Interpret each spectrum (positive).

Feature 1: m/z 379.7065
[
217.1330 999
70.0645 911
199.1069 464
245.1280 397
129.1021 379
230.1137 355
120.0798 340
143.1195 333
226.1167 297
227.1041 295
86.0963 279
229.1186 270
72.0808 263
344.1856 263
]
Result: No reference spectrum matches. Formula: undetermined. Low-mass fragments fit 129.1021 C6H13N2O+, 120.0798 C8H10N+, 86.0963 C5H12N+, 72.0808 C4H10N+, 70.0645 C4H8N+. Often a marker: 120.0798 (phenylalanine immonium), 86.0963 (leucine or isoleucine immonium), 70.0645 (proline immonium); isomers are possible. RT = 3.2 min

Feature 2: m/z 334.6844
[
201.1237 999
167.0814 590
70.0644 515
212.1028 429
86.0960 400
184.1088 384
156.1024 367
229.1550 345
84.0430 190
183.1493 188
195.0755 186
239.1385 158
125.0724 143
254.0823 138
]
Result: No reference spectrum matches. Formula: undetermined. Low-mass fragments fit 86.0960 C5H12N+, 70.0644 C4H8N+. Often a marker: 86.0960 (leucine or isoleucine immonium), 70.0644 (proline immonium); isomers are possible. RT = 3.2 min

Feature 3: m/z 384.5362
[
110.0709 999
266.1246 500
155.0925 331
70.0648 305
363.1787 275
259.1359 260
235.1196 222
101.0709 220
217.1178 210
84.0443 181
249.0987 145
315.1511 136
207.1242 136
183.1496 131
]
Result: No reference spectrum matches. Formula: undetermined. Low-mass fragments fit 155.0925 C6H11N4O+, 110.0709 C5H8N3+, 101.0709 C4H9N2O+, 84.0443 C4H6NO+, 70.0648 C4H8N+. Often a marker: 110.0709 (histidine immonium), 84.0443 (glutamate or glutamine fragment), 70.0648 (proline immonium); isomers are possible. RT = 2.9 min

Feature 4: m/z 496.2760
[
183.1486 999 "C10H19N2O+"
351.2015 999 "C17H27N4O4+"
266.1133 874 "C12H16N3O4+"
70.0647 481 "C4H8N+"
263.1389 263 "C14H19N2O3+"
352.2072 238
267.1171 216
184.1514 172
183.0759 171 "C8H11N2O3+"
238.1190 152 "C11H16N3O3+"
86.0956 128 "C5H12N+"
379.1982 127
155.0808 118 "C7H11N2O2+"
437.7379 100
]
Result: C23H38N5O7+; most likely C23H37N5O7 as [M+H]+. No structure assigned. RT = 3.1 min.
Ranked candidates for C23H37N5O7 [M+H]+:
CCC(C)C(NC(=O)C1CCCN1C(=O)CNC(=O)C1CCC(=O)N1)C(=O)NC(C(=O)O)C(C)C (in silico) 0.09
CC(C)CC(NC(=O)C1CCCN1C(=O)CNC(=O)C1CCC(=O)N1)C(=O)NC(C(=O)O)C(C)C (in silico) 0.03
other 0.88

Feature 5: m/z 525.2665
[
244.1288 999 "C10H18N3O4+"
147.0764 285 "C5H11N2O3+"
169.1336 126 "C9H17N2O+"
197.1281 112 "C10H17N2O2+"
245.1317 111
227.1029 108
70.0644 82 "C4H8N+"
86.0961 55 "C5H12N+"
226.1176 46 "C10H16N3O3+"
130.0508 40
312.1916 39
115.0859 33
110.0714 28
213.1590 27
]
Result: Ion formula probably C23H37N6O8+. RT = 2.6 min

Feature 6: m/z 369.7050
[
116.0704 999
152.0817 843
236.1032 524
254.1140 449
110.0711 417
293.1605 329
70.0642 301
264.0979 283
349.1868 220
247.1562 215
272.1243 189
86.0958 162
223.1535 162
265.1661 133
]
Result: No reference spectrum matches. Formula: undetermined. Low-mass fragments fit 116.0704 C5H10NO2+, 110.0711 C5H8N3+, 86.0958 C5H12N+. Often a marker: 110.0711 (histidine immonium), 86.0958 (leucine or isoleucine immonium); isomers are possible. RT = 3.1 min

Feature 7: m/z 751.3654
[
751.3660 999 "C38H51N6O10+ (precursor)"
489.2344 819 "C24H33N4O7+"
263.1388 634 "C14H19N2O3+"
326.1707 414 "C15H24N3O5+"
261.1227 350 "C14H17N2O3+"
166.0862 255 "C9H12NO2+"
360.1927 241
233.1283 240 "C13H17N2O2+"
197.1290 180 "C10H17N2O2+"
490.2372 177
169.1332 152 "C9H17N2O+"
461.2402 145
136.0753 128 "C8H10NO+"
209.0918 113 "C10H13N2O3+"
]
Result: [M+H]+ of C38H50N6O10; probably CC(C)C(NC(=O)C1CCCN1C(=O)C(N)Cc1ccc(O)cc1)C(=O)NC(CCC(=O)O)C(=O)N1CCCC1C(=O)NC(Cc1ccccc1)C(=O)O or a near isomer. Class: Carboxylic acids and derivatives. RT = 3.3 min.
Ranked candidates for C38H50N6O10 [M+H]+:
CC(C)C(NC(=O)C1CCCN1C(=O)C(N)Cc1ccc(O)cc1)C(=O)NC(CCC(=O)O)C(=O)N1CCCC1C(=O)NC(Cc1ccccc1)C(=O)O 0.78
other 0.22

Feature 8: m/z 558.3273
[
360.1912 999 "C19H26N3O4+"
263.1388 741 "C14H19N2O3+"
361.1944 256
70.0643 103 "C4H8N+"
264.1422 97
171.1491 84 "C9H19N2O+"
126.0547 48 "C6H8NO2+"
195.1124 44 "C10H15N2O2+"
199.1445 44 "C10H19N2O2+"
166.0872 34
167.1176 27
362.1982 26
183.1489 22
217.1318 20
]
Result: [M+H]+ of C29H43N5O6; probably CC(C)C(N)C(=O)NC(C(=O)N1CCCC1C(=O)N1CCCC1C(=O)NC(Cc1ccccc1)C(=O)O)C(C)C or a near isomer. Class: Polypeptides. RT = 3.2 min.
Ranked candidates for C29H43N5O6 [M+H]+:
CC(C)C(N)C(=O)NC(C(=O)N1CCCC1C(=O)N1CCCC1C(=O)NC(Cc1ccccc1)C(=O)O)C(C)C 0.79
other 0.21

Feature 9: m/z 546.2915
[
233.1280 999 "C13H17N2O2+"
261.1240 688 "C14H17N2O3+"
376.1871 310 "C19H26N3O5+"
279.1347 271 "C14H19N2O4+"
183.1490 250 "C10H19N2O+"
234.1325 200
70.0645 194 "C4H8N+"
136.0757 189 "C8H10NO+"
215.1375 182
211.1442 179 "C11H19N2O2+"
245.1145 167 "C13H15N3O2+•"
286.1768 156
262.1270 140
116.0697 112 "C5H10NO2+"
]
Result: [M+H]+ of C27H39N5O7; a weak lead is CC(N)C(=O)NC(C(=O)N1CCCC1C(=O)NC(Cc1ccc(O)cc1)C(=O)N1CCCC1C(=O)O)C(C)C or something close to it. Class: Polypeptides. RT = 2.7 min.
Ranked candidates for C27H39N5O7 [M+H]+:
CC(N)C(=O)NC(C(=O)N1CCCC1C(=O)NC(Cc1ccc(O)cc1)C(=O)N1CCCC1C(=O)O)C(C)C 0.60
other 0.40

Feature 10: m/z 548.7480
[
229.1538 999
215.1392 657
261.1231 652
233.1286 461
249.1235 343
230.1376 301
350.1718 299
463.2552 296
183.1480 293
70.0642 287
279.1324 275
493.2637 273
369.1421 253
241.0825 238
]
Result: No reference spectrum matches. Formula: undetermined. Low-mass fragments fit 70.0642 C4H8N+. Often a marker: 70.0642 (proline immonium); isomers are possible. RT = 2.7 min

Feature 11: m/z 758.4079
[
344.1817 999
588.3021 413 "C29H42N5O8+"
227.1025 248
758.4072 166 "C37H56N7O10+ (precursor)"
217.1337 162 "C13H17N2O+"
345.1843 152
245.1273 132 "C14H17N2O2+"
589.3065 122
268.1655 92 "C13H22N3O3+"
199.1079 75 "C9H15N2O3+"
491.2514 62
229.1186 57
387.2403 52
415.2340 48 "C22H31N4O4+"
]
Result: C37H56N7O10+; most likely C37H55N7O10 as [M+H]+. No structure assigned. Class: Carboxylic acids and derivatives. RT = 3.3 min.
Ranked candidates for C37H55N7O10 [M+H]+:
CC(NC(=O)C(N)C(C)C)C(=O)N1CCCC1C(=O)NC(Cc1ccccc1)C(=O)N1CCCC1C(=O)NC(CCC(=O)O)C(=O)NC(C(=O)O)C(C)C (in silico) 0.22
other 0.78

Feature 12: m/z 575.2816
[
428.2127 999 "C18H30N5O7+"
217.1325 853 "C13H17N2O+"
331.1611 570 "C13H23N4O6+"
575.2831 514 "C27H39N6O8+ (precursor)"
245.1279 484 "C14H17N2O2+"
120.0806 477 "C8H10N+"
175.0896 339
314.1697 330 "C14H24N3O5+"
226.1175 325 "C10H16N3O3+"
211.1436 320 "C11H19N2O2+"
183.1490 310 "C10H19N2O+"
70.0644 282 "C4H8N+"
429.2156 244
127.0862 224 "C6H11N2O+"
]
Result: [M+H]+ of C27H38N6O8; a weak lead is NC(=O)CCC(NC(=O)C1CCCN1C(=O)C1CCCN1C(=O)C(N)Cc1ccccc1)C(=O)NC(CO)C(=O)O or something close to it. Class: Polypeptides. RT = 2.7 min.
Ranked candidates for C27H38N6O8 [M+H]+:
NC(=O)CCC(NC(=O)C1CCCN1C(=O)C1CCCN1C(=O)C(N)Cc1ccccc1)C(=O)NC(CO)C(=O)O 0.70
other 0.30

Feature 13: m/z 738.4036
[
618.3621 999 "C30H48N7O7+"
211.1438 920 "C11H19N2O2+"
293.1614 891
326.2088 754 "C17H24N7+"
738.4043 595 "C34H56N7O11+ (precursor)"
377.1822 524 "C18H25N4O5+"
702.3820 501 "C34H52N7O9+"
275.1508 402
619.3644 379
183.1504 370
576.3502 324 "C28H46N7O6+"
413.2051 314 "C23H29N2O5+"
349.1893 286 "C22H25N2O2+"
265.1672 256 "C15H23NO3+•"
]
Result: C34H56N7O11+; most likely C34H55N7O11 as [M+H]+. No structure assigned. RT = 3.1 min

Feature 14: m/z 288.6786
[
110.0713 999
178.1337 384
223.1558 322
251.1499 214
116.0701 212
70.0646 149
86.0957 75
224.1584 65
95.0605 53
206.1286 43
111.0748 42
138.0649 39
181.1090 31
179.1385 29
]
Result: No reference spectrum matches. Formula: undetermined. Low-mass fragments fit 86.0957 C5H12N+, 70.0646 C4H8N+. RT = 2.9 min

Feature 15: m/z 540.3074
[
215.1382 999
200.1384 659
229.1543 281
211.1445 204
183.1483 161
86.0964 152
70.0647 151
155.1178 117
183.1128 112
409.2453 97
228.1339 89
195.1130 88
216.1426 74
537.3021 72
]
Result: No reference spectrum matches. Candidate ion formulas, none certain: C30H42N3O6+ (score 0.09, explains 90%). Low-mass fragments fit 155.1178 C8H15N2O+, 86.0964 C5H12N+, 70.0647 C4H8N+. Often a marker: 86.0964 (leucine or isoleucine immonium), 70.0647 (proline immonium); isomers are possible. RT = 3.2 min

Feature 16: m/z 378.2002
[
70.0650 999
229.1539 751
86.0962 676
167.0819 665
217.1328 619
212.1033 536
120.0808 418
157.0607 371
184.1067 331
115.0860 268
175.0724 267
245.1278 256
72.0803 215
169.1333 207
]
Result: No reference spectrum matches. Formula: undetermined. Low-mass fragments fit 169.1333 C9H17N2O+, 157.0607 C6H9N2O3+, 120.0808 C8H10N+, 115.0860 C5H11N2O+, 86.0962 C5H12N+, 72.0803 C4H10N+, 70.0650 C4H8N+. Often a marker: 120.0808 (phenylalanine immonium), 86.0962 (leucine or isoleucine immonium), 70.0650 (proline immonium); isomers are possible. RT = 3.1 min

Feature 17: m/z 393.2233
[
114.0914 999 "C6H12NO+"
273.1813 483 "C13H25N2O4+"
128.1072 453 "C7H14NO+"
86.0966 302 "C5H12N+"
110.0710 237
72.0797 179 "C4H10N+"
70.0658 166 "C4H8N+"
215.1402 165
174.1118 155 "C8H16NO3+"
230.1373 143 "C11H20NO4+"
243.1344 133 "C11H19N2O4+"
120.0793 121
244.1301 120
129.1099 117
]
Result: Ion formula probably C17H33N2O8+. A better scan would help confirm this. RT = 3.0 min

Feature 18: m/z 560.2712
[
245.1131 999 "C10H17N2O5+"
169.0967 423 "C8H13N2O2+"
141.1022 196 "C7H13N2O+"
120.0804 175 "C8H10N+"
560.2715 160 "C27H38N5O8+ (precursor)"
316.1659 145 "C17H22N3O3+"
229.1541 142 "C11H21N2O3+"
246.1167 115
392.1800 98 "C19H26N3O6+"
360.1928 89
217.1333 83 "C13H17N2O+"
70.0647 70 "C4H8N+"
263.1413 50
489.2327 48 "C24H33N4O7+"
]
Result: [M+H]+ of C27H37N5O8; probably CC(N)C(=O)N1CCCC1C(=O)NC(Cc1ccccc1)C(=O)N1CCCC1C(=O)NC(CCC(=O)O)C(=O)O or a near isomer. Class: Polypeptides. RT = 2.7 min.
Ranked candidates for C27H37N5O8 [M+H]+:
CC(N)C(=O)N1CCCC1C(=O)NC(Cc1ccccc1)C(=O)N1CCCC1C(=O)NC(CCC(=O)O)C(=O)O 0.76
other 0.24

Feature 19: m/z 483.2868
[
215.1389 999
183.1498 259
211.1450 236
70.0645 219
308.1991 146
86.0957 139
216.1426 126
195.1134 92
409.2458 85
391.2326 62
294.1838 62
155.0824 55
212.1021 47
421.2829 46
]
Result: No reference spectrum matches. Formula: undetermined. Low-mass fragments fit 86.0957 C5H12N+, 70.0645 C4H8N+. Often a marker: 70.0645 (proline immonium); isomers are possible. RT = 3.1 min

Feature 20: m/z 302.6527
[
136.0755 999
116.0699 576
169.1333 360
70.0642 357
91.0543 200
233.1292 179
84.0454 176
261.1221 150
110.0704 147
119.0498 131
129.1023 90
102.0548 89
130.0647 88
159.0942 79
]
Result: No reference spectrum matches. Formula: undetermined. Low-mass fragments fit 102.0548 C4H8NO2+, 91.0543 C7H7+, 70.0642 C4H8N+. Often a marker: 91.0543 (benzyl or tropylium), 70.0642 (proline immonium); isomers are possible. RT = 2.6 min

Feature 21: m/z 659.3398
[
245.1135 999
489.2338 256 "C24H33N4O7+"
217.1327 185 "C13H17N2O+"
246.1166 118
268.1657 93 "C13H22N3O3+"
387.2406 63
490.2376 61
659.3389 61 "C32H47N6O9+ (precursor)"
392.1819 59 "C19H26N3O6+"
70.0648 58 "C4H8N+"
169.0969 53 "C8H13N2O2+"
344.1866 42
657.3239 40
171.1120 39
]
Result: [M+H]+ of C32H46N6O9; probably CC(NC(=O)C(N)C(C)C)C(=O)N1CCCC1C(=O)NC(Cc1ccccc1)C(=O)N1CCCC1C(=O)NC(CCC(=O)O)C(=O)O or a near isomer. Class: Carboxylic acids and derivatives. RT = 3.0 min.
Ranked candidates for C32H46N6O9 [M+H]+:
CC(NC(=O)C(N)C(C)C)C(=O)N1CCCC1C(=O)NC(Cc1ccccc1)C(=O)N1CCCC1C(=O)NC(CCC(=O)O)C(=O)O 0.79
other 0.21

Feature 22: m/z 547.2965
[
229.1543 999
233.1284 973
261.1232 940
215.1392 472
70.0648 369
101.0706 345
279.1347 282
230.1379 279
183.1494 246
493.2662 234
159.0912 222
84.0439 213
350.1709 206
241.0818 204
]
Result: Ion formula probably C27H40N5O7+. The selected precursor is its M+1 isotope peak. RT = 2.7 min

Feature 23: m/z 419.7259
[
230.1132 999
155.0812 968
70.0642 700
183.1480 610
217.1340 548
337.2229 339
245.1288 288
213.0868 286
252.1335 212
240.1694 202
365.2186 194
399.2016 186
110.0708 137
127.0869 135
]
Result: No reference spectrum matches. Formula: undetermined. Low-mass fragments fit 155.0812 C7H11N2O2+, 127.0869 C6H11N2O+, 110.0708 C5H8N3+, 70.0642 C4H8N+. Often a marker: 70.0642 (proline immonium); isomers are possible. RT = 3.2 min

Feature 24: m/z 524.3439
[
169.1330 999 "C9H17N2O+"
197.1278 959 "C10H17N2O2+"
312.1922 298 "C15H26N3O4+"
310.2122 278 "C16H28N3O3+"
215.1389 275 "C10H19N2O3+"
185.1642 271 "C10H21N2O+"
213.1590 214 "C11H21N2O2+"
116.0702 180 "C5H10NO2+"
70.0647 127 "C4H8N+"
211.1438 123 "C11H19N2O2+"
170.1368 102
198.1305 101
409.2818 62
86.0965 58 "C5H12N+"
]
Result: [M+H]+ of C26H45N5O6; a weak lead is CC(C)CC(NC(=O)C(N)C(C)C)C(=O)N1CCCC1C(=O)NC(C(=O)N1CCCC1C(=O)O)C(C)C or something close to it. Class: Polypeptides. RT = 3.1 min.
Ranked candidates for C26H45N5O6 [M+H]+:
CC(C)CC(NC(=O)C(N)C(C)C)C(=O)N1CCCC1C(=O)NC(C(=O)N1CCCC1C(=O)O)C(C)C 0.59
CCC(C)C(NC(=O)C(N)C(C)C)C(=O)N1CCCC1C(=O)NC(C(=O)N1CCCC1C(=O)O)C(C)C (in silico) 0.03
other 0.38

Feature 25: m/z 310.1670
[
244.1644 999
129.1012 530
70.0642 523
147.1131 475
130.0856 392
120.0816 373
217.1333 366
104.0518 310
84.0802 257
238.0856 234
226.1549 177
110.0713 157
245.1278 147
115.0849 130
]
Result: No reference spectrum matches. Formula: undetermined. Low-mass fragments fit 84.0802 C5H10N+, 70.0642 C4H8N+. Often a marker: 84.0802 (lysine or pipecolate immonium), 70.0642 (proline immonium); isomers are possible. RT = 2.7 min

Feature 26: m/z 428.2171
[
215.1383 999 "C10H19N2O3+"
229.1542 803 "C11H21N2O3+"
70.0644 579 "C4H8N+"
110.0715 536 "C5H8N3+"
269.1068 442
247.1111 355 "C18H15O+"
380.1726 347 "C22H24N2O4+•"
235.1180 337
155.0929 300
284.1239 285 "C12H18N3O5+"
136.0751 276 "C8H10NO+"
84.0433 275 "C4H6NO+"
183.1501 262
120.0816 260
]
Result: Ion formula probably C23H30N3O5+. Possibly formed in the source. RT = 2.7 min

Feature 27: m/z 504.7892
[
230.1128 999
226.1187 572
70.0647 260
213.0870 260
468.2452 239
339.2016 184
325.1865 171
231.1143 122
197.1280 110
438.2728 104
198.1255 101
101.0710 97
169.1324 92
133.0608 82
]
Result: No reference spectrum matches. Formula: undetermined. Low-mass fragments fit 101.0710 C4H9N2O+, 70.0647 C4H8N+. Often a marker: 70.0647 (proline immonium); isomers are possible. RT = 3.3 min

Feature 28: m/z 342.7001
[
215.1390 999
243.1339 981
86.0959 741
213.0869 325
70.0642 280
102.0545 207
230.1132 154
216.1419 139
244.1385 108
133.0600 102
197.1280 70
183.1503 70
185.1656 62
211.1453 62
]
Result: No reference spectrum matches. Formula: undetermined. Low-mass fragments fit 102.0545 C4H8NO2+, 86.0959 C5H12N+. Often a marker: 86.0959 (leucine or isoleucine immonium); isomers are possible. RT = 3.0 min

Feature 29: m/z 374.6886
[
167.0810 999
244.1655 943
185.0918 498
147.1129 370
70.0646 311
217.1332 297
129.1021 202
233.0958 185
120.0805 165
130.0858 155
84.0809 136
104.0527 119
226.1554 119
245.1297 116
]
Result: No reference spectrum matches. Formula: undetermined. Low-mass fragments fit 147.1129 C6H15N2O2+, 129.1021 C6H13N2O+, 120.0805 C8H10N+, 84.0809 C5H10N+, 70.0646 C4H8N+. Often a marker: 120.0805 (phenylalanine immonium), 70.0646 (proline immonium); isomers are possible. RT = 2.8 min

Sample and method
Acquired on: impact
Sample: time: 72 h; setting: static 24-well plate, 37 C; run type: medium control; medium: LB
Study: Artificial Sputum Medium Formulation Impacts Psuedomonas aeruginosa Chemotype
